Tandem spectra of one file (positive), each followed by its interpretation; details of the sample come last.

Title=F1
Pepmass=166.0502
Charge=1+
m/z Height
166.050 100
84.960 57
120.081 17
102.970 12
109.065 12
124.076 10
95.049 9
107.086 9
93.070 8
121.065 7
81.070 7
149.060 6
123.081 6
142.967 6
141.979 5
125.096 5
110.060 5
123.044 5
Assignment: Tentative composition C8H8NO3+. This scan alone may not settle the call. RT = 0.6 min

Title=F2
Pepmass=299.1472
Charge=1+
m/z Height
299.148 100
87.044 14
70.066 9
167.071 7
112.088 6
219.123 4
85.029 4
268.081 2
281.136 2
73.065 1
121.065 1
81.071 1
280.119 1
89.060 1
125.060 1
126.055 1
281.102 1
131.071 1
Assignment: Neutral losses: H2O to 281.136. By mass alone: 87.044 C4H7O2+, 85.029 C4H5O2+, 81.071 C6H9+, 73.065 C4H9O+, 70.066 C4H8N+. Often a marker: 70.066 (proline immonium); isomers are possible. RT = 0.6 min

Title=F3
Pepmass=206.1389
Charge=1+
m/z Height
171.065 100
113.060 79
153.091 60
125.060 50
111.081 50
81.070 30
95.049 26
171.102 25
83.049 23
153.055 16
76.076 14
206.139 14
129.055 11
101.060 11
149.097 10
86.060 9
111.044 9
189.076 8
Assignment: Neutral losses: H2O + NH3 to 171.102. Assigned ions: 153.091 C9H13O2+, 113.060 C6H9O2+. Tentative composition C9H20NO4+. Estimated probability 0.81. RT = 0.6 min

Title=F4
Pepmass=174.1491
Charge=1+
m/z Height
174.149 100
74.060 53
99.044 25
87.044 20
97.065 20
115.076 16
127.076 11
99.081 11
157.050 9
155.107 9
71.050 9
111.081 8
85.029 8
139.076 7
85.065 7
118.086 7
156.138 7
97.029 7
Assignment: Neutral losses: H2O to 156.138, C4H8 to 118.086, C3H9N to 115.076. Assigned ions: 115.076 C6H11O2+, 97.065 C6H9O+, 87.044 C4H7O2+, 74.060 C3H8NO+. Tentatively CC1(C)CC(O)CC(C)(C)N1O (C9H19NO2, [M+H]+). Estimated probability 0.55. RT = 0.6 min.
Candidates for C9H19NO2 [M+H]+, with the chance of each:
  CC1(C)CC(O)CC(C)(C)N1O, p=0.55
  3,3,7,7-tetramethyloxazepan-5-ol, CC1(C)CC(O)CC(C)(C)ON1, p=0.03
  not listed, p=0.42

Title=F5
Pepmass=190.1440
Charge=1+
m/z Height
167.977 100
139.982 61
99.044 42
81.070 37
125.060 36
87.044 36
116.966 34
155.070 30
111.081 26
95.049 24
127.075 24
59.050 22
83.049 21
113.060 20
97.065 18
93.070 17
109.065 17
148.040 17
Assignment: Fragments: 99.044 C5H7O2+, 87.044 C4H7O2+, 81.070 C6H9+. Ion C9H20NO3+, likely [M+NH4]+ of C9H16O3; structure open. Estimated probability 0.90. RT = 0.6 min

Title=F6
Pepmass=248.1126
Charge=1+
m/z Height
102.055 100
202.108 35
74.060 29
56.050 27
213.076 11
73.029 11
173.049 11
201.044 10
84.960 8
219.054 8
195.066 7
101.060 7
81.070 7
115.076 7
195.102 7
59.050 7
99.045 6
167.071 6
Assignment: Neutral losses: H2O + NH3 to 213.076, CH2O2 to 202.108, C6H10O4 to 102.055. Tentative composition C10H18NO6+. Estimated probability 0.69. RT = 0.6 min

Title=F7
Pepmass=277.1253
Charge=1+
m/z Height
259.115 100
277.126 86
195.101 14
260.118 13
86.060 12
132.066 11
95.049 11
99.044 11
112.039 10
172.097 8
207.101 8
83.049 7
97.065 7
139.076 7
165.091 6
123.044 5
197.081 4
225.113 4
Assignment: Neutral losses: H2O to 259.115. Tentative composition C10H22NaO7+. This scan alone may not settle the call. Estimated probability 0.73. RT = 0.6 min

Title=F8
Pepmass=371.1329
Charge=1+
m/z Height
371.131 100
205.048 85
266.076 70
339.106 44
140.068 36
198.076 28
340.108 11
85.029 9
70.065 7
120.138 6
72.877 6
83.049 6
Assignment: Neutral losses: CH4O to 339.106. By mass alone: 85.029 C4H5O2+, 70.065 C4H8N+. RT = 0.6 min

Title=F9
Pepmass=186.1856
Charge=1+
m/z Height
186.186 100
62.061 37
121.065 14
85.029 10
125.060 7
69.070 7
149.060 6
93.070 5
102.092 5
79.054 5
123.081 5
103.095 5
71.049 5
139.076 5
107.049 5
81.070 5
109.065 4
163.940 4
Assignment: Main product ions: 102.092 C5H12NO+, 93.070 C7H9+, 69.070 C5H9+, 62.061 C2H8NO+. Ion C11H24NO+, likely [M+H]+ of C11H23NO; structure open. Estimated probability 0.82. RT = 0.6 min.
Candidates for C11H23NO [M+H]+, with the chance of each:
  2-(2,2,6,6-tetramethylpiperidin-1-yl)ethanol, CC1(C)CCCC(C)(C)N1CCO, p=0.11
  not listed, p=0.89

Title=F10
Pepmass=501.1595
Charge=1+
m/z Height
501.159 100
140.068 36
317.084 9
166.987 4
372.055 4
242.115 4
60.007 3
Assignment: Composition C20H30NaO13+; not identified further. This scan alone may not settle the call. RT = 0.6 min

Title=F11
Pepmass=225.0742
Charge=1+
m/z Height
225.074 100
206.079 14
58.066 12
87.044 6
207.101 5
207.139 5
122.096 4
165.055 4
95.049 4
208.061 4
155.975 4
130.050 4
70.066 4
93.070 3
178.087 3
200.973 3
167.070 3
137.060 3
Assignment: By mass alone: 130.050 C5H8NO3+, 93.070 C7H9+, 87.044 C4H7O2+, 70.066 C4H8N+, 58.066 C3H8N+. Often a marker: 70.066 (proline immonium); isomers are possible. RT = 0.6 min

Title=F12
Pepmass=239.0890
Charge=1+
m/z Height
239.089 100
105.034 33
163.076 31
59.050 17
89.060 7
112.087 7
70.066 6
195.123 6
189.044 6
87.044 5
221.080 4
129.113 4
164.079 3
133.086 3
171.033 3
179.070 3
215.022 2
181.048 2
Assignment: By mass alone: 89.060 C4H9O2+, 87.044 C4H7O2+, 70.066 C4H8N+, 59.050 C3H7O+. Often a marker: 89.060 (polyethylene glycol unit), 70.066 (proline immonium); isomers are possible. Formula candidates: C6H16N4O4P+ 0.23. RT = 0.6 min

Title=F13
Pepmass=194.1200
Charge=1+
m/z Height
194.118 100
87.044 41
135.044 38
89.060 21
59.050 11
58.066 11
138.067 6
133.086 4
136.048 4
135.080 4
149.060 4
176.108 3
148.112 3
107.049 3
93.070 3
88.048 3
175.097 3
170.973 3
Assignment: Ion C11H16NO2+, likely [M+H]+ of C11H15NO2; structure open. Estimated probability 0.85. RT = 0.6 min

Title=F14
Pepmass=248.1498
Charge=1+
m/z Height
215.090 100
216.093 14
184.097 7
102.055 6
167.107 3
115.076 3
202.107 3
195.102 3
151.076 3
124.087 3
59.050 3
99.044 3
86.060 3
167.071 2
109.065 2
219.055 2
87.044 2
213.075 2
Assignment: Ion C11H22NO5+, likely [M+NH4]+ of C11H18O5; structure open. Much of the strong signal is not assigned to this ion. RT = 0.6 min

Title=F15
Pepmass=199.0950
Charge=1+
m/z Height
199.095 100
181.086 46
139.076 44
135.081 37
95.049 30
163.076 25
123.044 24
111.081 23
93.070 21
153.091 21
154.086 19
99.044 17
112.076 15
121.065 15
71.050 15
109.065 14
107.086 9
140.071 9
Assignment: By mass alone: 107.086 C8H11+, 93.070 C7H9+. RT = 0.7 min

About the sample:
Species: Homo sapiens
Instrument: Q Exactive
Time: day 3
Method: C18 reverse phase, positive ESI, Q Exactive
Material: arm skin swab
Extract: ethanol-water (9:1)
Keywords: SEED, untargeted metabolomics, fecal
